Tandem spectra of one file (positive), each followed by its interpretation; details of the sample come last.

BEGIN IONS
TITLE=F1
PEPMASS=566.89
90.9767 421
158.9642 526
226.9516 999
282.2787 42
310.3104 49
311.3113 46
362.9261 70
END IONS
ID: Likely inorganic or metal-containing ion. Estimated probability 0.80. RT 630 s.

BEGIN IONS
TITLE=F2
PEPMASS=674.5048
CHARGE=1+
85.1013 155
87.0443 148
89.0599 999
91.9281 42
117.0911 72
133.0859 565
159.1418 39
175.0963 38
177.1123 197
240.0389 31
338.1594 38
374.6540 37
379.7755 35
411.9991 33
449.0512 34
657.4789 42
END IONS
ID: No confident match or formula. RT 633 s.

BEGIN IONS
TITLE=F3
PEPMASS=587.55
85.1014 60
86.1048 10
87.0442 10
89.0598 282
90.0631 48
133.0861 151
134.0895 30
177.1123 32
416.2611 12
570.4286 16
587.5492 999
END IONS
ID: Unassigned. RT 634 s.

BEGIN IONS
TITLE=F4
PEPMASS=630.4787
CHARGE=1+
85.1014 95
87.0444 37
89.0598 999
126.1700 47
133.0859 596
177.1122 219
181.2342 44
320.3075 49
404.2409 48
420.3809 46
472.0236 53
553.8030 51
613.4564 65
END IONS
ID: Not annotated. RT 635 s.

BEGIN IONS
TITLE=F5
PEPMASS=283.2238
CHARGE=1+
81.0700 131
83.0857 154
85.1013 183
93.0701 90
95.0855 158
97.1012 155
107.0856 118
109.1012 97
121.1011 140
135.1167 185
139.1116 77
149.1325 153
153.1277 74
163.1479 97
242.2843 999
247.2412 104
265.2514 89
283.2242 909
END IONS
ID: Unknown. RT 641 s.

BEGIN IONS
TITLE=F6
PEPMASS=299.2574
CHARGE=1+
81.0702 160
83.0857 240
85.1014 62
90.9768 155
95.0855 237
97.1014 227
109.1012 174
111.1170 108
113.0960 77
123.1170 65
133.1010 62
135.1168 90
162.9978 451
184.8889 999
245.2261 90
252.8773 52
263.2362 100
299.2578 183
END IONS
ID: No annotation. RT 645 s.

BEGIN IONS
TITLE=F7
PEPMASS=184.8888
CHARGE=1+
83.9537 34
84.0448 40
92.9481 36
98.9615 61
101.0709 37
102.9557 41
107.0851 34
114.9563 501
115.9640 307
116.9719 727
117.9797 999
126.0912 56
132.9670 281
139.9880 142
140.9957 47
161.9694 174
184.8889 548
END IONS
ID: Likely inorganic or metal-containing ion. Estimated probability 0.80. RT 647 s.

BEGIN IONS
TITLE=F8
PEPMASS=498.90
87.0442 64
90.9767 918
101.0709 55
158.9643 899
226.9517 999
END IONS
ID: Likely salt cluster ion: C7H3O10F6Na6+. Estimated probability 0.96. RT 648 s.

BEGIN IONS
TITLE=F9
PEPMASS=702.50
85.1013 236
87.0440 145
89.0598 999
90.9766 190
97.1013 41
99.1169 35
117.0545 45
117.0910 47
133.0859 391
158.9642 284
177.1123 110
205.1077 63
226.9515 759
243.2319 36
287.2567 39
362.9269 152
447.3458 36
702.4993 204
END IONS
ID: Not annotated. RT 648 s.

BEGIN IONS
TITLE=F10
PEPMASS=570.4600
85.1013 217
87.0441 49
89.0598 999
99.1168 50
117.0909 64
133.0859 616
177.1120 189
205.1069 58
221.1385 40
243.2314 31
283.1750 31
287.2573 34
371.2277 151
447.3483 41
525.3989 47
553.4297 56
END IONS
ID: Unassigned. RT 653 s.

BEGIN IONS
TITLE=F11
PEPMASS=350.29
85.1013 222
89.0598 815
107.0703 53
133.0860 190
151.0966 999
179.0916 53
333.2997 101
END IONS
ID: No confident match or formula. RT 660 s.

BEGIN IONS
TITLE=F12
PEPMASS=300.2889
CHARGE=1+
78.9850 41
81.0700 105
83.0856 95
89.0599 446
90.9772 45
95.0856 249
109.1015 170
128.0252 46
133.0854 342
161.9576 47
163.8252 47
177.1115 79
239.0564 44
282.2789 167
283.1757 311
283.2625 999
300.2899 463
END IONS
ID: Not annotated. RT 660 s.

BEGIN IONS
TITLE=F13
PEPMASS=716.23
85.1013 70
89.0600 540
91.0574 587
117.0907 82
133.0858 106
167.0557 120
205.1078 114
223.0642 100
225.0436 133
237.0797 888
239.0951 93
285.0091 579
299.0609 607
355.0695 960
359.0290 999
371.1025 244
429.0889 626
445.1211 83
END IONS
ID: Likely siloxane background ion. Estimated probability 0.95. RT 661 s.

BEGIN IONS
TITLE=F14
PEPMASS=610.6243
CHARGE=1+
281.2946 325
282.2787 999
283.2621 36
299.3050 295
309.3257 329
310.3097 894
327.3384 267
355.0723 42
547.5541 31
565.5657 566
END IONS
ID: No annotation. RT 662 s.

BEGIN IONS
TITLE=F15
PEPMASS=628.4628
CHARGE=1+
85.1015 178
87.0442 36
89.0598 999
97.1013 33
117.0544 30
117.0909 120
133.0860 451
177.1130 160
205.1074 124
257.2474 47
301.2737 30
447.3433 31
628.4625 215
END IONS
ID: Unassigned. RT 663 s.

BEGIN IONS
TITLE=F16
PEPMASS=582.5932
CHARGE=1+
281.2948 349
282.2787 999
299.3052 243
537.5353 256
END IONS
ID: No confident match or formula. RT 670 s.

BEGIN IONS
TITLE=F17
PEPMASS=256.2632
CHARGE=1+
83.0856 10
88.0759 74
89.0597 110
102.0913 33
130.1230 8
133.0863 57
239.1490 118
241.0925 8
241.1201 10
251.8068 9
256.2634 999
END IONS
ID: Unassigned. RT 673 s.

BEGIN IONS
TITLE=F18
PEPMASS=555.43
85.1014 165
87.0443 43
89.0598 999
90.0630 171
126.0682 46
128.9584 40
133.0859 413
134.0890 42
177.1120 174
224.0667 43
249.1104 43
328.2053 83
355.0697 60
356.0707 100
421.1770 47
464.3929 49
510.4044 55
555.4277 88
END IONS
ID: Ion C28H60NO9+, likely [M+NH4]+ of C28H56O9; structure open. The selected precursor is its M+1 isotope peak. Estimated probability 0.71. RT 676 s.

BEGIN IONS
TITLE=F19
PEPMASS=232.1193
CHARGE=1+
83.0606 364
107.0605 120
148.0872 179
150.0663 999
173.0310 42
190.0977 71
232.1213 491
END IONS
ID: Not annotated. RT 676 s.

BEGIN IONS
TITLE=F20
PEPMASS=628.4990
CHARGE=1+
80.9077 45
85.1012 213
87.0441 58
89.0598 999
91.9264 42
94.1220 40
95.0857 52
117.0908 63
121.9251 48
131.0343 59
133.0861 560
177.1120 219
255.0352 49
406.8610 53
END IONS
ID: No annotation. RT 678 s.

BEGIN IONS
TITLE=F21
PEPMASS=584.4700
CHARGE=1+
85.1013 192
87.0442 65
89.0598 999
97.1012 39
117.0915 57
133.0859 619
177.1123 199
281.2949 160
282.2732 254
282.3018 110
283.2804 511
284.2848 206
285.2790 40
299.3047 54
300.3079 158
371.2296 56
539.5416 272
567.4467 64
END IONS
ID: No confident match or formula. RT 679 s.

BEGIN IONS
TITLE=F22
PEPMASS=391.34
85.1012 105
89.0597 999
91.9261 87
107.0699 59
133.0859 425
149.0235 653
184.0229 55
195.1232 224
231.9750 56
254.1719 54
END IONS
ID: Unknown. RT 682 s.

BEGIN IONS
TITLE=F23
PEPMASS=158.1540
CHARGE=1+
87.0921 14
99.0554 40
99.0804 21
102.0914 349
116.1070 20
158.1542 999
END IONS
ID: No confident match or formula. RT 689 s.

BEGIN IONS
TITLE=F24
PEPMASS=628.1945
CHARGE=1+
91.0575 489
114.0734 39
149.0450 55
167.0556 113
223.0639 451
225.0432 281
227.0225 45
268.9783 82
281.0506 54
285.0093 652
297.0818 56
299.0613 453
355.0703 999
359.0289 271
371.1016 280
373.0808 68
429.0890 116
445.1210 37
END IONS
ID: Likely siloxane background ion. Estimated probability 0.95. RT 691 s.

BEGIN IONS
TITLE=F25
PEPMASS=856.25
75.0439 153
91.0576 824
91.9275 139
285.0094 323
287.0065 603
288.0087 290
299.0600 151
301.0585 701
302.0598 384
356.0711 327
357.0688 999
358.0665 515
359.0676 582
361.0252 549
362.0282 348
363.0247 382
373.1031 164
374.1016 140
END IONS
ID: Unknown. RT 691 s.

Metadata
Acquired on: Q Exactive
Sample: run type: blank
Dataset: Coral Reef DOM - HRAMP
Repository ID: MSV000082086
